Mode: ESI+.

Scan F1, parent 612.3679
strong (>30%): 104.1071 [C5H14NO+] 553.2900 [C27H47NaO8P+ (C3H9N lost)]
medium (5-30%): 612.3707 554.2908 153.9998 146.9820 [C2H5NaO4P+] 430.2972 371.2580
weak (<5%): 269.2446 553.2353
Assignment: Probably PC 22:2, C30H56NO8P, as [M+Na]+. Another ion of the same compound would help confirm this. (p = 0.75). Retention 3.8 min.

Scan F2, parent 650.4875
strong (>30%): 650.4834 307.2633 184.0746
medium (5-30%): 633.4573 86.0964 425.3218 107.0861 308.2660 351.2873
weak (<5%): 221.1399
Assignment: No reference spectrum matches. No confident formula. Losses from the precursor: NH3 to 633.4573. By mass alone: 107.0861 C8H11+, 86.0964 C5H12N+. Retention 3.8 min.

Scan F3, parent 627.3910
strong (>30%): 627.3850 [C32H60KO9+ (precursor)]
medium (5-30%): 329.3025 [C20H41O3+]
weak (<5%): 545.1562
Assignment: Best ion formula, uncertain: C32H60KO9+. Another ion of the same compound would help confirm this. (p = 0.62). Retention 3.9 min.

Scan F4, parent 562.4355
strong (>30%): 307.2628 [C20H35O2+]
medium (5-30%): 308.2663 95.0865 67.0535 [C5H7+] 81.0683 133.0846
weak (<5%): 445.2715 193.0819 109.1022 306.2793
Assignment: Tentatively CCCCCC=CCC=CCCCCCCCC(=O)OCCOCCOCCOCCOCCOCCO or a related isomer (C30H56O8, [M+NH4]+). This scan alone may not settle the call. (p = 0.59). Retention 3.9 min.
Possible structures for C30H56O8 [M+NH4]+ (probability): CCCCCC=CCC=CCCCCCCCC(=O)OCCOCCOCCOCCOCCOCCO: 59% | not listed: 41%

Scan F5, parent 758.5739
strong (>30%): 758.5641 [C38H80NO13+ (precursor)] 283.2638 [C18H35O2+]
medium (5-30%): 741.5320 [C38H77O13+ (NH3 lost)] 89.0601 [C4H9O2+] 647.3241 661.5484 281.2449
Assignment: Tentatively CCCCCCCCCCCCCCCC(=O)OCCOCCOCCOCCOCCOCCOCCOCCOCCOCCOCCO or a related isomer (C38H76O13, [M+NH4]+). (p = 0.65). Retention 4.0 min.
Possible structures for C38H76O13 [M+NH4]+ (probability): CCCCCCCCCCCCCCCC(=O)OCCOCCOCCOCCOCCOCCOCCOCCOCCOCCOCCO: 65% | not listed: 35%

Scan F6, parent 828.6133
strong (>30%): 828.6019 [C42H86NO14+ (precursor)]
medium (5-30%): 309.2769 [C20H37O2+] 89.0596 [C4H9O2+] 199.1316 [C11H19O3+] 133.0878 93.0669 310.2871 327.2009 [C14H31O8+] 811.5773 [C42H83O14+ (NH3 lost)]
weak (<5%): 222.1417
Assignment: Composition C42H86NO14+; not identified further. This scan alone may not settle the call. (p = 0.96). Retention 4.0 min.

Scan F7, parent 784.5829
strong (>30%): 784.5762 [C40H82NO13+ (precursor)]
medium (5-30%): 309.2796 [C20H37O2+] 89.0590 [C4H9O2+] 767.5522 [C40H79O13+ (NH3 lost)] 778.2296 353.3090 [C25H39N+•] 431.1793 310.2799
weak (<5%): 133.0832 664.4492
Assignment: Composition C40H82NO13+; not identified further. This scan alone may not settle the call. (p = 0.96). Retention 4.0 min.

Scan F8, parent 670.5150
strong (>30%): 670.5113 [C34H72NO11+ (precursor)] 283.2634 [C18H35O2+]
medium (5-30%): 653.4855 [C34H69O11+ (NH3 lost)] 654.4799 [C33H68NO11+ (CH4 lost)]
weak (<5%): 89.0578 591.4234 553.3605 283.0733 221.1325 289.1557
Assignment: Tentatively CCCCCCCCCCCCCCCC(=O)OCCOCCOCCOCCOCCOCCOCCOCCOCCO or a related isomer (C34H68O11, [M+NH4]+). (p = 0.68). Retention 4.0 min.
Possible structures for C34H68O11 [M+NH4]+ (probability): CCCCCCCCCCCCCCCC(=O)OCCOCCOCCOCCOCCOCCOCCOCCOCCO: 68% | not listed: 32%

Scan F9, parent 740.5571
strong (>30%): 740.5529 [C38H78NO12+ (precursor)] 309.2787 [C20H37O2+]
medium (5-30%): 723.5246 [C38H75O12+ (NH3 lost)] 389.1830 89.0611
weak (<5%): 265.1632 [C12H25O6+] 133.0862 [C6H13O3+] 373.2099 199.1309 390.1861
Assignment: C38H78NO12+; most likely C38H74O12 as [M+NH4]+. No structure assigned. Class: Fatty Acyls. This scan alone may not settle the call. (p = 0.86). Retention 4.1 min.
Possible structures for C38H74O12 [M+NH4]+ (probability): CCCCCCCCC=CCCCCCCCC(=O)OCCOCCOCCOCCOCCOCCOCCOCCOCCOCCO (in silico): 15% | not listed: 85%

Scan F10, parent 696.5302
strong (>30%): 696.5240 [C36H74NO11+ (precursor)] 309.2778 [C20H37O2+]
medium (5-30%): 679.4969 [C36H71O11+ (NH3 lost)] 680.5035 133.0864 [C6H13O3+] 95.0834 179.1271 [C8H19O4+] 71.0475 291.2694 [C20H35O+] 602.1102
Assignment: Tentatively CCCCCCCCC=CCCCCCCCC(=O)OCCOCCOCCOCCOCCOCCOCCOCCOCCO or a related isomer (C36H70O11, [M+NH4]+). Class: Fatty Acyls. (p = 0.56). Retention 4.1 min.
Possible structures for C36H70O11 [M+NH4]+ (probability): CCCCCCCCC=CCCCCCCCC(=O)OCCOCCOCCOCCOCCOCCOCCOCCOCCO: 56% | not listed: 44%

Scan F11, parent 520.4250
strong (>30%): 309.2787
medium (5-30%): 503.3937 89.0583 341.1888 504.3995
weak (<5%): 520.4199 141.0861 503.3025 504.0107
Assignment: C28H58NO7+; most likely C28H54O7 as [M+NH4]+. No structure assigned. Some main peaks are unassigned, so the spectrum may be mixed. Retention 4.4 min.

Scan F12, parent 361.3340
strong (>30%): 71.0850 [C5H11+] 91.0548 [C7H7+] 268.3002 89.0595 269.3017
medium (5-30%): 92.0584 73.0650 [C4H9O+] 104.0786 83.0855 [C6H11+] 65.0390 [C5H5+]
Assignment: C21H45O4+; most likely C21H44O4 as [M+H]+. No structure assigned. This scan alone may not settle the call. (p = 0.74). Retention 4.4 min.
Possible structures for C21H44O4 [M+H]+ (probability): 2-[2-(2-pentadecoxyethoxy)ethoxy]ethanol, CCCCCCCCCCCCCCCOCCOCCOCCO: 24% | not listed: 76%

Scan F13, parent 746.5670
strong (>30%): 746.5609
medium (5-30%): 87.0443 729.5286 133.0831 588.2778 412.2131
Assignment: Best ion formula, uncertain: C37H80NO13+. This scan alone may not settle the call. Retention 4.6 min.

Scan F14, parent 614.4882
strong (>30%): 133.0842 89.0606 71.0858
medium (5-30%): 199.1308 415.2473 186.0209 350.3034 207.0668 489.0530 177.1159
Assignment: Best ion formula, uncertain: C31H68NO10+. Retention 4.6 min.

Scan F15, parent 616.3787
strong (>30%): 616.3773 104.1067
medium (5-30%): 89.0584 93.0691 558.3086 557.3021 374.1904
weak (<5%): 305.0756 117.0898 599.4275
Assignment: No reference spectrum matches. No confident formula. Losses from the precursor: C3H9N to 557.3021. By mass alone: 104.1067 C5H14NO+, 93.0691 C7H9+. Often a marker: 104.1067 (choline); isomers are possible. Retention 4.8 min.

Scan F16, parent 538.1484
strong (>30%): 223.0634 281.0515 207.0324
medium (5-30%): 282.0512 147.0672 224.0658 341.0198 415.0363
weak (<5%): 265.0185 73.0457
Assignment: Reads as siloxane background ion. (p = 0.95). Retention 4.9 min.

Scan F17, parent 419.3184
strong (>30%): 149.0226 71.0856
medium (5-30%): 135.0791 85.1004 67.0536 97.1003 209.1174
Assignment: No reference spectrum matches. No confident formula. By mass alone: 97.1003 C7H13+, 85.1004 C6H13+, 71.0856 C5H11+, 67.0536 C5H7+. Retention 5.2 min.

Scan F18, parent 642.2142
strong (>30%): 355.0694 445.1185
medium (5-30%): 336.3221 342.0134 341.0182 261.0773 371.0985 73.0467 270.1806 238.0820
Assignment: Reads as siloxane background ion. This scan alone may not settle the call. (p = 0.93). Retention 5.3 min.

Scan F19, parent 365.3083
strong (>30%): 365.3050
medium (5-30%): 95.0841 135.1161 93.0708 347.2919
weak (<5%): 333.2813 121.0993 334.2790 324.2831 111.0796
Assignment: Composition C23H41O3+; not identified further. This scan alone may not settle the call. Retention 5.5 min.

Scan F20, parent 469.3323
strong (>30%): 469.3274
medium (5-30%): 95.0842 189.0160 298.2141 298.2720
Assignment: Best ion formula, uncertain: C28H46NaO4+. Retention 5.6 min.

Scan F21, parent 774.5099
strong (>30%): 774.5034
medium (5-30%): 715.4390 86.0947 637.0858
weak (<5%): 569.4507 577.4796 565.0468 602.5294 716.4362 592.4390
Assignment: Best ion formula, uncertain: C42H74NNaO8P+. Retention 5.6 min.

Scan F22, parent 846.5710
strong (>30%): 846.5636 [C48H81NO9P+ (precursor)] 184.0740 [C5H15NO4P+]
weak (<5%): 549.0166 89.0604
Assignment: Probably PC 40:8;O, C48H80NO9P, as [M+H]+. (p = 0.81). Retention 5.7 min.

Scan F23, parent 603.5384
strong (>30%): 603.5339 [C39H71O4+ (precursor)]
medium (5-30%): 135.1157 [C10H15+] 266.2530
weak (<5%): 175.1442 125.1329 [C9H17+]
Assignment: Best ion formula, uncertain: C39H71O4+. (p = 0.77). Retention 5.8 min.

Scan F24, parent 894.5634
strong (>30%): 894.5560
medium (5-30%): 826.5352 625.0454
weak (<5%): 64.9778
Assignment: A weak lead: PC 42:9;O, C50H82NO9P, [M+Na]+. Another ion of the same compound would help confirm this. (p = 0.66). Retention 5.9 min.

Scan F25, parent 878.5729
strong (>30%): 878.5672 [C50H82NNaO8P+ (precursor)]
medium (5-30%): 819.4905 [C47H73NaO8P+ (C3H9N lost)] 86.0973 [C5H12N+] 695.5145
weak (<5%): 124.9978 513.2377
Assignment: Probably PC 42:9, C50H82NO8P, as [M+Na]+. (p = 0.81). Retention 6.0 min.

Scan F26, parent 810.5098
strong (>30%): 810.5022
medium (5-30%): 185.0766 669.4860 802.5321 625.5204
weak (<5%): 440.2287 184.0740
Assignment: Best ion formula, uncertain: C45H74NNaO8P+. Retention 6.0 min.

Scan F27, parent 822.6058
strong (>30%): 822.5997 [C47H85NO8P+ (precursor)] 184.0728 [C5H15NO4P+]
weak (<5%): 817.5473 816.5475 501.2825 818.5193 763.4321 402.9951 240.1621 637.5148
Assignment: Best ion formula, uncertain: C47H85NO8P+. Class: Glycerophospholipids. (p = 0.84). Retention 6.1 min.

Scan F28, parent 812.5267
strong (>30%): 812.5208 [C45H76NNaO8P+ (precursor)]
weak (<5%): 164.0114 780.5563 753.4776 [C43H71NaO7P+ (C2H5NO lost)] 184.0747 [C12H10NO+] 185.0755 672.4999 769.4774 [C43H71NaO8P+ (C2H5N lost)] 754.6141 121.1160
Assignment: Best ion formula, uncertain: C45H76NNaO8P+. (p = 0.82). Retention 6.3 min.

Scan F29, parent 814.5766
strong (>30%): 814.5729 [C46H82NNaO7P+ (precursor)]
medium (5-30%): 755.5014 [C43H73NaO7P+ (C3H9N lost)] 756.5001
weak (<5%): 86.0969 [C5H12N+] 111.1081 186.0752 [C8H12NO4+] 673.5104 784.4790 631.4993 771.4740
Assignment: Probably PC O-38:6, C46H82NO7P, as [M+Na]+. (p = 0.75). Retention 6.3 min.

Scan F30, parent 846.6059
strong (>30%): 184.0737 [C5H15NO4P+] 846.5983 [C49H85NO8P+ (precursor)] 787.4666
medium (5-30%): 162.9560 788.4653 663.4738 [C39H68O6P+] 86.0970 [C5H12N+]
Assignment: Best ion formula, uncertain: C49H85NO8P+. This scan alone may not settle the call. (p = 0.80). Retention 6.3 min.

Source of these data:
Instrument: 6560 Q-TOF LC/MS
Study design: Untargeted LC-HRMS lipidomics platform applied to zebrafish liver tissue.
Preparation in this study: Lipid extraction of zebrafish liver; LC-MS/MS on an Agilent 6560 ion mobility Q-TOF, MS2 acquisition of pooled QC samples.
Run type: pooled QC
Project: Lipidomics of zebrafish liver tissues
